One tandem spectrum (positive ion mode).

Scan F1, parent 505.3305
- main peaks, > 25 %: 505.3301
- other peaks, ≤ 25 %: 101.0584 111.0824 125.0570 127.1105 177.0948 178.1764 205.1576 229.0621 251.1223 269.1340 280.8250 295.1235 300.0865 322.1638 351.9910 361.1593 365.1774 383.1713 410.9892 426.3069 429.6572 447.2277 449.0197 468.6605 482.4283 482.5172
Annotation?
Best ion formula, uncertain: C24H50NaO9+. Another ion of the same compound would help confirm this. RT = 25.3 min

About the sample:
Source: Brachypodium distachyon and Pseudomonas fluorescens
Mass spectrometer: 6520 Quadrupole Time-of-Flight LC/MS
Study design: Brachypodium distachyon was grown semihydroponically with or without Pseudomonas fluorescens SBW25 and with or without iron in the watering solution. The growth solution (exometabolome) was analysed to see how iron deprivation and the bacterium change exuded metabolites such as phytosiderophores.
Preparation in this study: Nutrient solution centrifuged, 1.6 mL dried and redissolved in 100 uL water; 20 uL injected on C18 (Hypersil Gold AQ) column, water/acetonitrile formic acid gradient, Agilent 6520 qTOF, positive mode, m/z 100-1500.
Sample: material: plant growth solution; strain: Bd21 and SBW25
Project: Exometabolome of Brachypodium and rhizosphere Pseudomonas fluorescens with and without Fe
